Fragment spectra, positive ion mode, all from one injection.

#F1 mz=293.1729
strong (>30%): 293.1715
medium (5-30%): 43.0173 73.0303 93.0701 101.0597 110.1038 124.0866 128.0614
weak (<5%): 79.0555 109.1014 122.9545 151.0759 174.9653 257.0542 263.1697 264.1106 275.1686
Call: By mass alone: 124.0866 C6H10N3+, 109.1014 C8H13+, 93.0701 C7H9+, 43.0173 C2H3O+. tR 3.8 min.

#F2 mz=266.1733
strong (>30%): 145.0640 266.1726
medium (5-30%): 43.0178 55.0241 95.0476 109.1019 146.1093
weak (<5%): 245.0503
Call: C13H25NNaO3+; most likely C13H25NO3 as [M+Na]+. No structure assigned. Another ion of the same compound would help confirm this. tR 4.2 min.
Peak assignments: 266.1726 precursor; 146.1093 C11H14+•; 109.1019 C8H13+; 95.0476 C4H8NaO+; 43.0178 C2H3O+

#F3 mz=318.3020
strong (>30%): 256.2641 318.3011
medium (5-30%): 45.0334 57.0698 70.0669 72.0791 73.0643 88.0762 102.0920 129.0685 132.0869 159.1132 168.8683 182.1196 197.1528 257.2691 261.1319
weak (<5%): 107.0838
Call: Ion formula probably C18H40NO3+. tR 4.7 min.
Peak assignments: 318.3011 precursor; 256.2641 C16H34NO+ (loss of C2H6O2); 102.0920 C5H12NO+; 88.0762 C4H10NO+; 73.0643 C4H9O+; 57.0698 C4H9+; 45.0334 C2H5O+

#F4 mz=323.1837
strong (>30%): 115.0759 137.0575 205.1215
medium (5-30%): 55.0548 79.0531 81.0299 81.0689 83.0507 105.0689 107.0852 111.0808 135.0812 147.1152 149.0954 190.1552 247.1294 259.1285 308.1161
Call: By mass alone: 115.0759 C6H11O2+, 107.0852 C8H11+, 55.0548 C4H7+. tR 4.9 min.

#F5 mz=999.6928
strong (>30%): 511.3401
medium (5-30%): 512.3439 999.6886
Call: Ion formula probably C60H96NaO10+. tR 5.3 min.

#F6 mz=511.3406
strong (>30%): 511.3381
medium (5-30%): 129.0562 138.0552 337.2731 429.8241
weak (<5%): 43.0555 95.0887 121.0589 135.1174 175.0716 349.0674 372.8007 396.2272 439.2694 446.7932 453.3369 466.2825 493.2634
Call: Mass differences fit C2H7N to 466.2825. By mass alone: 135.1174 C10H15+. tR 5.7 min.

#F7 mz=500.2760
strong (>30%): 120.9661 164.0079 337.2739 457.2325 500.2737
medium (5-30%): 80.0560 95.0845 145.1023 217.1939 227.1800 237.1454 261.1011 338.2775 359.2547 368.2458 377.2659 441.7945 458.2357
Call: Likely the lipid LPE 18:2 (C23H44NO7P, [M+Na]+). tR 5.7 min.
Peak assignments: 500.2737 precursor; 457.2325 C21H39NaO7P+ (loss of C2H5N); 377.2659 C21H38NaO4+; 359.2547 C21H36NaO3+; 237.1454 C12H22NaO3+; 227.1800 C17H23+; 164.0079 C2H8NNaO4P+; 145.1023 C11H13+

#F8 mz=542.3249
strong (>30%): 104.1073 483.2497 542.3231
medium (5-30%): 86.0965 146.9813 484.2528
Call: C26H50NNaO7P+; most likely C26H50NO7P as [M+Na]+. No structure assigned. tR 5.9 min.
Peak assignments: 542.3231 precursor; 483.2497 C23H41NaO7P+ (loss of C3H9N); 146.9813 C2H5NaO4P+; 104.1073 C5H14NO+; 86.0965 C5H12N+

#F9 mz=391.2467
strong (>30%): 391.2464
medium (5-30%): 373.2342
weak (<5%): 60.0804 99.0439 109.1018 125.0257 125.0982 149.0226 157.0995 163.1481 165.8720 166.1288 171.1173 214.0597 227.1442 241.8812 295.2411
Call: C21H36NaO5+; most likely C21H36O5 as [M+Na]+. No structure assigned. tR 6.1 min.
Structure candidates for C21H36O5 [M+Na]+, most likely first: Carboprost, CCCCCC(C)(O)C=CC1C(O)CC(O)C1CC=CCCCC(=O)O, p=0.27; not listed, p=0.73
Peak assignments: 391.2464 precursor; 373.2342 C21H34NaO4+ (loss of H2O); 171.1173 C13H15+; 163.1481 C12H19+; 109.1018 C8H13+

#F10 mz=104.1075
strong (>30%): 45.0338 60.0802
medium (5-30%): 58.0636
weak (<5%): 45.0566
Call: [M]+ of C5H14NO, probably Choline, C[N+](C)(C)CCO. tR 6.2 min.
Structure candidates for C5H14NO [M]+, most likely first: Choline, C[N+](C)(C)CCO, p=0.80; not listed, p=0.20
Peak assignments: 60.0802 C3H10N+ protonated trimethylamine; 45.0338 C2H5O+ (loss of C3H9N)

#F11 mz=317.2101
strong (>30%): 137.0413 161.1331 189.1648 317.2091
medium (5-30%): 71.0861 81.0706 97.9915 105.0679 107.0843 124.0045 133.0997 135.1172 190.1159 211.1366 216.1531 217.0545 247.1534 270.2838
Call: The ion is C18H30NaO3+. Another ion of the same compound would help confirm this. tR 6.3 min.

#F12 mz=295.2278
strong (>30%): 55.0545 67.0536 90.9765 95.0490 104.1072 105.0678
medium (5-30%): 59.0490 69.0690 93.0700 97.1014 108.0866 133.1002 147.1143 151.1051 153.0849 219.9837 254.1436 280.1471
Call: The ion is C18H31O3+. tR 6.4 min.

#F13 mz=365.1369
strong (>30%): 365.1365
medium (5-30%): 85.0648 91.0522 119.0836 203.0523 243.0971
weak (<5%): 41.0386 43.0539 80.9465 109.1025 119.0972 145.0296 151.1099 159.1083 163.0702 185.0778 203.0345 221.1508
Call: By mass alone: 43.0539 C3H7+, 41.0386 C3H5+. tR 6.4 min.

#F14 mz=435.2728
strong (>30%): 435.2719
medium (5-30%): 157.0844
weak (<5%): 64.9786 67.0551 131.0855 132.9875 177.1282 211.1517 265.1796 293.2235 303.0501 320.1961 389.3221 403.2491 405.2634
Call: By mass alone: 131.0855 C10H11+, 67.0551 C5H7+. Tentative formulas, best first: C23H40NaO6+ (73% of fragment height). tR 6.5 min.

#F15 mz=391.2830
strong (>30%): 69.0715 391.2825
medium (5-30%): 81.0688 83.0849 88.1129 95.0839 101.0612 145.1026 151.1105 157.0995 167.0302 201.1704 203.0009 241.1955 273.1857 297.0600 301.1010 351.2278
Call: By mass alone: 88.1129 C5H14N+, 83.0849 C6H11+. tR 6.8 min.

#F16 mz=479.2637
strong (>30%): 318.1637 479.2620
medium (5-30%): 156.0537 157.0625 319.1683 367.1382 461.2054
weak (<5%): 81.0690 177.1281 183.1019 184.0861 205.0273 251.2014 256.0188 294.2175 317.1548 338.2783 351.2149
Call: Ion formula probably C25H44NaO3S2+. tR 6.9 min.
Peak assignments: 479.2620 precursor; 367.1382 C17H28NaO3S2+; 351.2149 C19H36NaS2+; 318.1637 C17H27NaO2S+•; 317.1548 C17H26NaO2S+; 251.2014 C16H27O2+; 183.1019 C10H15O3+; 177.1281 C12H17O+; 157.0625 C9H10NaO+

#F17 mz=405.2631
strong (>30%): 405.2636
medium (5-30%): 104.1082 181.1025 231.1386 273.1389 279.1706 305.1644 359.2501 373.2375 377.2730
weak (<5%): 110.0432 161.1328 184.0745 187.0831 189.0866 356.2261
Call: Mass differences fit CH4O to 373.2375. By mass alone: 161.1328 C12H17+, 104.1082 C5H14NO+. Possible markers: 104.1082 (choline). tR 7.0 min.

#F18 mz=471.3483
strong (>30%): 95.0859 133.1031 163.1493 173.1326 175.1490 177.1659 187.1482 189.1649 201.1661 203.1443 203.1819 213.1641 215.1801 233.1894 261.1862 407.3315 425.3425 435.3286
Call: C30H47O4+; most likely C30H46O4 as [M+H]+. No structure assigned. tR 7.0 min.
Structure candidates for C30H46O4 [M+H]+, most likely first: Gypsogenin, CC1(C)CCC2(C(=O)O)CCC3(C)C(=CCC4C5(C)CCC(O)C(C)(C=O)C5CCC43C)C2C1, p=0.28; C=C(C)C1CCC2(C(=O)O)CCC3(C)C(CCC4C5(C)CCC(=O)C(C)(C)C5C(O)CC43C)C12, p=0.14; Virgatic acid, CC1(C)CCC2(C(=O)O)CCC3(C)C(=CCC4C5(C)C(=O)CC(O)C(C)(C)C5CCC43C)C2C1, p=0.07; Lantic acid, CC1CCC2(C(=O)O)CCC3(C)C(=CCC4C56CCC(O)(OC5)C(C)(C)C6CCC43C)C2C1C, p=0.06; 6beta-Hydroxy-3-oxo-12-oleanen-28-oic acid, CC1(C)CCC2(C(=O)O)CCC3(C)C(=CCC4C5(C)CCC(=O)C(C)(C)C5C(O)CC43C)C2C1, p=0.05; not listed, p=0.40
Peak assignments: 435.3286 C30H43O2+ (loss of 2 H2O); 425.3425 C29H45O2+ (loss of CH2O2); 407.3315 C29H43O+ (loss of CH2O2 + H2O); 261.1862 C17H25O2+; 233.1894 C16H25O+; 215.1801 C16H23+; 213.1641 C16H21+; 203.1443 C14H19O+; 189.1649 C14H21+; 187.1482 C14H19+; 175.1490 C13H19+; 173.1326 C13H17+; 163.1493 C12H19+; 95.0859 C7H11+

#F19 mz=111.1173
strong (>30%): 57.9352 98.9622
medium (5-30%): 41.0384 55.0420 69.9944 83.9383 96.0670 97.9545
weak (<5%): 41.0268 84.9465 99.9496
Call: Ion formula probably C8H15+. Much of the strong signal is not assigned to this ion. tR 7.1 min.

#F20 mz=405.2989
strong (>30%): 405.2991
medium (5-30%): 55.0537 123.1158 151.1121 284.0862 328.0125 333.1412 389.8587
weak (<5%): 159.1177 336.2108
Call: By mass alone: 159.1177 C12H15+, 55.0537 C4H7+. tR 7.1 min.

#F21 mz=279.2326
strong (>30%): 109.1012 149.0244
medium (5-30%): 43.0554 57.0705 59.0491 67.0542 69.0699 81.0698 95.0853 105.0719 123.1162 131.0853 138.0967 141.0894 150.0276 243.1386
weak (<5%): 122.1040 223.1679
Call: Ion formula probably C18H31O2+. tR 7.2 min.
Peak assignments: 131.0853 C10H11+; 123.1162 C9H15+; 109.1012 C8H13+; 95.0853 C7H11+; 81.0698 C6H9+; 69.0699 C5H9+; 67.0542 C5H7+; 59.0491 C3H7O+; 57.0705 C4H9+

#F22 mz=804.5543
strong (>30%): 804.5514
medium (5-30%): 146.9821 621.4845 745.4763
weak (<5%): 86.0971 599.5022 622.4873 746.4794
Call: C44H80NNaO8P+; most likely C44H80NO8P as [M+Na]+. No structure assigned. tR 7.3 min.
Peak assignments: 804.5514 precursor; 745.4763 C41H71NaO8P+ (loss of C3H9N); 146.9821 C2H5NaO4P+; 86.0971 C5H12N+

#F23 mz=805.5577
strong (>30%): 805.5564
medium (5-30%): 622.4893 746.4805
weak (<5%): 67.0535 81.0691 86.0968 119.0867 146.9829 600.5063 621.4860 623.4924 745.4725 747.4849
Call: The ion is C44H80NNaO8P+. The selected precursor is its M+1 isotope peak. tR 7.3 min.

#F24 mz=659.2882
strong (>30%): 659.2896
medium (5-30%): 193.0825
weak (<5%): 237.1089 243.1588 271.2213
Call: Ion formula probably C33H50NaO8P2+. Another ion of the same compound would help confirm this. tR 7.7 min.

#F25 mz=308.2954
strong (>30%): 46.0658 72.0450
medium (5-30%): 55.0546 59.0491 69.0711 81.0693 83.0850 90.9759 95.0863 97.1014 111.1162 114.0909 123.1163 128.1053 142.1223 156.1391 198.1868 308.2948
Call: A weak lead: FA 18:2 amide of dimethylamine, C20H37NO, [M+H]+. tR 7.8 min.
Peak assignments: 308.2948 precursor; 198.1868 C12H24NO+; 156.1391 C9H18NO+; 142.1223 C8H16NO+; 123.1163 C9H15+; 114.0909 C6H12NO+; 111.1162 C8H15+; 97.1014 C7H13+; 95.0863 C7H11+; 83.0850 C6H11+; 81.0693 C6H9+; 72.0450 C3H6NO+; 59.0491 C3H7O+; 55.0546 C4H7+; 46.0658 C2H8N+

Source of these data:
Run type: pooled QC
Method: positive ESI, C18, iterative data-dependent MS/MS, collision energy 20 eV
Study: Apple Fruit Methanolic Extraction of Metabolites - Data Dependent LC-MSMS
